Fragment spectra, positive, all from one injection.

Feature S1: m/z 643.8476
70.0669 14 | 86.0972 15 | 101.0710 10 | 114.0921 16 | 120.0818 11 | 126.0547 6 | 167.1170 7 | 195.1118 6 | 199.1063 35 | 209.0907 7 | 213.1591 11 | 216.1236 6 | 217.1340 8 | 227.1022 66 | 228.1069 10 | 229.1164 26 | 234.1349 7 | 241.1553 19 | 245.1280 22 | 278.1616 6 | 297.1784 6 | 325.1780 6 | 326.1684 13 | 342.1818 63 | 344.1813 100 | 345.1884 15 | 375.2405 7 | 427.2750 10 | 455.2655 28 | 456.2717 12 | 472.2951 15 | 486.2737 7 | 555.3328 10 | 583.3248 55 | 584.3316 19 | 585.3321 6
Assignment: Fragments with one fitting formula: 120.0818 C8H10N+, 114.0921 C6H12NO+, 101.0710 C4H9N2O+, 86.0972 C5H12N+. tR 4.3 min.

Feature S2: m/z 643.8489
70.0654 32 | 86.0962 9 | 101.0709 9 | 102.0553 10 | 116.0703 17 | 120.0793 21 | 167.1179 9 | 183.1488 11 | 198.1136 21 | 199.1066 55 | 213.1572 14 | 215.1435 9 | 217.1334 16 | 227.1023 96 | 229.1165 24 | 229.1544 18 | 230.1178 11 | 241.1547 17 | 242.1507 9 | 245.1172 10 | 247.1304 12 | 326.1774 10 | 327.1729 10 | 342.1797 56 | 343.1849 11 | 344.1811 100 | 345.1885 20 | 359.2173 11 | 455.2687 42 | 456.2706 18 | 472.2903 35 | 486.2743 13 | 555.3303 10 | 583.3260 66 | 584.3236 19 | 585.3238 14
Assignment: Fragments with one fitting formula: 116.0703 C5H10NO2+, 102.0553 C4H8NO2+, 101.0709 C4H9N2O+, 86.0962 C5H12N+, 70.0654 C4H8N+. Possible markers: 70.0654 (proline immonium). tR 4.2 min.

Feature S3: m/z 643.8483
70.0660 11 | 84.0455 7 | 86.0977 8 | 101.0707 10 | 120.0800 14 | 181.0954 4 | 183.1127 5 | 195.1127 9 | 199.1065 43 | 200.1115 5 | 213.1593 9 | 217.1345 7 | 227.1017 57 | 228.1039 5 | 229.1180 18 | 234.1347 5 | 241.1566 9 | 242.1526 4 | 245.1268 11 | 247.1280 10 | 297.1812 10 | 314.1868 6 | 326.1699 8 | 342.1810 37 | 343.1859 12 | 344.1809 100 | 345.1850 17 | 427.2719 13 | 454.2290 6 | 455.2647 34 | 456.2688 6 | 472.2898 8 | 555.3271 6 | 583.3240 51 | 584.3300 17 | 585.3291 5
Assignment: Fragments with one fitting formula: 101.0707 C4H9N2O+, 70.0660 C4H8N+. tR 4.3 min.

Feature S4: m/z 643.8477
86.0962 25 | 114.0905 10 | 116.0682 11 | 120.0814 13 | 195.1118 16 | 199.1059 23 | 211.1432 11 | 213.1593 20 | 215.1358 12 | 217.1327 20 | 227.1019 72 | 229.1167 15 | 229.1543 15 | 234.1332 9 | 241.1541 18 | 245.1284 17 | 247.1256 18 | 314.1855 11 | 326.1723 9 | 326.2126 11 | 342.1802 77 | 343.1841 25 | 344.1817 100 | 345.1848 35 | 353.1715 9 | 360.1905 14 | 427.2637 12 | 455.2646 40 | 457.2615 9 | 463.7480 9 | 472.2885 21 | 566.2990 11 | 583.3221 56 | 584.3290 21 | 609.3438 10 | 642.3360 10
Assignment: Fragments with one fitting formula: 120.0814 C8H10N+, 86.0962 C5H12N+. Possible markers: 86.0962 (leucine or isoleucine immonium). tR 4.2 min.

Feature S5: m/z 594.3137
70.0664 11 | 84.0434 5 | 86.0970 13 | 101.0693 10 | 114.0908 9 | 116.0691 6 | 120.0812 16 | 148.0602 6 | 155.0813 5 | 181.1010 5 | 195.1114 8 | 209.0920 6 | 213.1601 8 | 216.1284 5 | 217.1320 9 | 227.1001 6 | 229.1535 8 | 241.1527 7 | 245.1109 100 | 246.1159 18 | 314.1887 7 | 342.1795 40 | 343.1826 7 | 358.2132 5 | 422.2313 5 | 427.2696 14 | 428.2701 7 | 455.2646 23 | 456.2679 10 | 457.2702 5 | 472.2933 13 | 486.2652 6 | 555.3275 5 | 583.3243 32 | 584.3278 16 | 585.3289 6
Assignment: Fragments with one fitting formula: 120.0812 C8H10N+, 116.0691 C5H10NO2+, 86.0970 C5H12N+. Possible markers: 120.0812 (phenylalanine immonium). tR 4.1 min.

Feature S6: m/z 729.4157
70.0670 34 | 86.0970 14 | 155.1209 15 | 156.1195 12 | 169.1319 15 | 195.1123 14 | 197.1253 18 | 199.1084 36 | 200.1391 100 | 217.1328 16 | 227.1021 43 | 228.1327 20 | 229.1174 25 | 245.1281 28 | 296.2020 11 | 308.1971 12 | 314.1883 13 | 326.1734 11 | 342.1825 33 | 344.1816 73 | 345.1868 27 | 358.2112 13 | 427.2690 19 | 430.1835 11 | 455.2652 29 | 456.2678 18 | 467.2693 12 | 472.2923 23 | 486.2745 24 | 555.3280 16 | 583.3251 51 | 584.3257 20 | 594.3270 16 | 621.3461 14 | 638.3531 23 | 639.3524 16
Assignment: Precursor loses C3H9NO2 to 638.3531. Fragments with one fitting formula: 86.0970 C5H12N+. tR 4.3 min.

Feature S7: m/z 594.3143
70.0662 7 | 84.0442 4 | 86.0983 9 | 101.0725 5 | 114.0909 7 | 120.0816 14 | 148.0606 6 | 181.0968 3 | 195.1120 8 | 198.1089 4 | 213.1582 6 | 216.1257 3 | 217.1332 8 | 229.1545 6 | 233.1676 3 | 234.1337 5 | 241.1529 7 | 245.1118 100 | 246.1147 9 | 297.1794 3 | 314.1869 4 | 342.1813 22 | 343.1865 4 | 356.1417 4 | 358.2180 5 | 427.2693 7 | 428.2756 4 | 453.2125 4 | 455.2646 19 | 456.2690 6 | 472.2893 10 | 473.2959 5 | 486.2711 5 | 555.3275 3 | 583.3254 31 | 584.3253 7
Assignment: Best ion formula, uncertain: C27H48NO13+. This spectrum alone may not be enough to confirm it. Much of the strong signal is not assigned to this ion. tR 4.1 min.

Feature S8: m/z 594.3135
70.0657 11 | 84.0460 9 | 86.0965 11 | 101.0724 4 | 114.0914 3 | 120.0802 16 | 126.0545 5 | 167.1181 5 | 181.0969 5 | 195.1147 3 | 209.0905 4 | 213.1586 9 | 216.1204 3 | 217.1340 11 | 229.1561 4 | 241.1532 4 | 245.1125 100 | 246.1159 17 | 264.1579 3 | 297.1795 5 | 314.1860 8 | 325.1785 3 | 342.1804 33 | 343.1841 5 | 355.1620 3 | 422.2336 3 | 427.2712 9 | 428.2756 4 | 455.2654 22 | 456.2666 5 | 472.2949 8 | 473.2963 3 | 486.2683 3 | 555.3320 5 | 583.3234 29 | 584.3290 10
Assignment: Fragments with one fitting formula: 120.0802 C8H10N+, 86.0965 C5H12N+, 70.0657 C4H8N+. Possible markers: 120.0802 (phenylalanine immonium). tR 4.1 min.

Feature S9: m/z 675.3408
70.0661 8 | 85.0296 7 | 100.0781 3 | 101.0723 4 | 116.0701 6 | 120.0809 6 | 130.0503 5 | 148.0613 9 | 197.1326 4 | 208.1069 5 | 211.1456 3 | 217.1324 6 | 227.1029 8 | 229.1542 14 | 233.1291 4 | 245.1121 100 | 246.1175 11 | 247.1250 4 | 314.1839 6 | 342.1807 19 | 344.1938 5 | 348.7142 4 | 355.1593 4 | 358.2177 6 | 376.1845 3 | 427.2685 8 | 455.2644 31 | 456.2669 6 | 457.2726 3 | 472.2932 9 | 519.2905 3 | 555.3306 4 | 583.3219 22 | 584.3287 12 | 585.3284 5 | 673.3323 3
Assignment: Fragments with one fitting formula: 120.0809 C8H10N+, 116.0701 C5H10NO2+, 70.0661 C4H8N+. tR 4.1 min.

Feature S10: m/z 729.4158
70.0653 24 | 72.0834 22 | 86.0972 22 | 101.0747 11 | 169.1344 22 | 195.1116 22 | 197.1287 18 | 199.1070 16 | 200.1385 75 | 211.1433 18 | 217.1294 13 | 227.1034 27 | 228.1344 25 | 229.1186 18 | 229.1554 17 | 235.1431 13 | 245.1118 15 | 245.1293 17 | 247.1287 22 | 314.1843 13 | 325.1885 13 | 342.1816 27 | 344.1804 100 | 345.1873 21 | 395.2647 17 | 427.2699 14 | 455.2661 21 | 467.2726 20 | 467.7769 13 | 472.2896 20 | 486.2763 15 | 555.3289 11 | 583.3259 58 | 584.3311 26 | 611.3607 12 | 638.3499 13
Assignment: Precursor loses C3H9NO2 to 638.3499. Fragments with one fitting formula: 169.1344 C9H17N2O+, 86.0972 C5H12N+, 70.0653 C4H8N+. Possible markers: 86.0972 (leucine or isoleucine immonium), 70.0653 (proline immonium). tR 4.2 min.

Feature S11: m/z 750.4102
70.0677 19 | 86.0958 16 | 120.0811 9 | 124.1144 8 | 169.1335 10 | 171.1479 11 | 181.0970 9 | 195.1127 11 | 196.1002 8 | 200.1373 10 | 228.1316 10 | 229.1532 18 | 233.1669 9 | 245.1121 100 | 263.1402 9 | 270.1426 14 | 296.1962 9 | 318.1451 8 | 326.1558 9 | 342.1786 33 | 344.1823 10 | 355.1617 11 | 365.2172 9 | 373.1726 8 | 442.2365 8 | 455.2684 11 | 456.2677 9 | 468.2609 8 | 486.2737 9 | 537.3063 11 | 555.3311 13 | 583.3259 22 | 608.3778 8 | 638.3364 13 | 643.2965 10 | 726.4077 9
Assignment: Fragments with one fitting formula: 120.0811 C8H10N+, 86.0958 C5H12N+. Possible markers: 86.0958 (leucine or isoleucine immonium). tR 4.4 min.

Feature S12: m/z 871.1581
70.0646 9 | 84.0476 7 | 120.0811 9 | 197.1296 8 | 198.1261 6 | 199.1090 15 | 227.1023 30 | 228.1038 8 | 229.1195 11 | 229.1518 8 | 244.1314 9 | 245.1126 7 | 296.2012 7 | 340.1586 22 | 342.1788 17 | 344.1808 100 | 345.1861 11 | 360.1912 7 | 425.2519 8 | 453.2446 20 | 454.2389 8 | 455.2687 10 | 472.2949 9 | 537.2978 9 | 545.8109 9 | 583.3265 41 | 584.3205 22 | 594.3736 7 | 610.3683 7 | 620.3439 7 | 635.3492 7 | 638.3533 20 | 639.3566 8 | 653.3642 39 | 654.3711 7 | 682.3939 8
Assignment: Fragments with one fitting formula: 120.0811 C8H10N+, 70.0646 C4H8N+. tR 4.3 min.

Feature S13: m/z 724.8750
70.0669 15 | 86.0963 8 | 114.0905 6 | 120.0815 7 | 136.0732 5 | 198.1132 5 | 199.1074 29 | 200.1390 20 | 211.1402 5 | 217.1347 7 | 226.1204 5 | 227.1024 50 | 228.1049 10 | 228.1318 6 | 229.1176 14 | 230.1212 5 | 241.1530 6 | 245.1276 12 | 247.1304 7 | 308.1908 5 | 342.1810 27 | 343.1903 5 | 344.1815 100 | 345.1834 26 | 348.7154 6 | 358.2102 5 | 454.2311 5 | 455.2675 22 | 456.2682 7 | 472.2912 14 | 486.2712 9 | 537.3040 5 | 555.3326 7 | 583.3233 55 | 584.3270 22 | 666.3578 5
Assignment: Fragments with one fitting formula: 120.0815 C8H10N+, 86.0963 C5H12N+. tR 4.3 min.

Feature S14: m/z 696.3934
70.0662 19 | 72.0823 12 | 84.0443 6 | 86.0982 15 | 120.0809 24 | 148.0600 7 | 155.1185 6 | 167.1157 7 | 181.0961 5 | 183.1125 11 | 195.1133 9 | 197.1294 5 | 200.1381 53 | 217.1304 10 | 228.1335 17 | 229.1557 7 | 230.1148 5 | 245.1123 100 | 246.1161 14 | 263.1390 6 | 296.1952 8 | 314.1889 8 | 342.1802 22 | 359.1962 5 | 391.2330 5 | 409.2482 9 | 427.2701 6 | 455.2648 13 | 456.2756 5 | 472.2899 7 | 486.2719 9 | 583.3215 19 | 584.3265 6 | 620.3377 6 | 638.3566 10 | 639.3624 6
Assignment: Fragments with one fitting formula: 155.1185 C8H15N2O+, 120.0809 C8H10N+, 84.0443 C4H6NO+, 70.0662 C4H8N+. Possible markers: 120.0809 (phenylalanine immonium), 70.0662 (proline immonium). tR 4.2 min.

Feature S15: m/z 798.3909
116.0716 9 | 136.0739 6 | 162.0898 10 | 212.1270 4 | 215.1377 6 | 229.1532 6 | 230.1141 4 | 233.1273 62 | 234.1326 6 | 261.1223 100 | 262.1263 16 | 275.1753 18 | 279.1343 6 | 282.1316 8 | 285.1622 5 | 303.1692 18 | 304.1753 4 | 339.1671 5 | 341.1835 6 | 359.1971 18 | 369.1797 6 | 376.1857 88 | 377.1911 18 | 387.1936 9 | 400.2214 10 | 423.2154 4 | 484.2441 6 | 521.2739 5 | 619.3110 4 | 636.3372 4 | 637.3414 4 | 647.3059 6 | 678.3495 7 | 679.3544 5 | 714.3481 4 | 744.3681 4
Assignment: Ion C40H56N5O12+, likely [M+H]+ of C40H55N5O12; structure open. Estimated probability 0.85. tR 4.1 min.
Annotated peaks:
m/z 744.3681 C38H54N3O12+ loss of C2H2N2
m/z 636.3372 C34H46N5O7+
m/z 376.1857 C19H26N3O5+
m/z 369.1797 C21H25N2O4+
m/z 303.1692 C17H23N2O3+
m/z 285.1622 C22H21+
m/z 279.1343 C14H19N2O4+
m/z 275.1753 C16H23N2O2+
m/z 261.1223 C14H17N2O3+
m/z 233.1273 C13H17N2O2+
m/z 230.1141 C9H16N3O4+
m/z 229.1532 C11H21N2O3+
m/z 215.1377 C10H19N2O3+
m/z 212.1270 C11H18NO3+
m/z 116.0716 C5H10NO2+
Structure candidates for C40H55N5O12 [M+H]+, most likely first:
CC(C)CC(NC(=O)C(Cc1ccccc1)NCC(=O)C(O)C(O)C(O)CO)C(=O)N1CCCC1C(=O)NC(Cc1ccc(O)cc1)C(=O)N1CCCC1C(=O)O (in silico) (0.11)
not listed (0.89)

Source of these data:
Acquired on: impact
This injection: time: 72 h; run type: medium control; medium: LB; setting: static 24-well plate, 37 C
Project: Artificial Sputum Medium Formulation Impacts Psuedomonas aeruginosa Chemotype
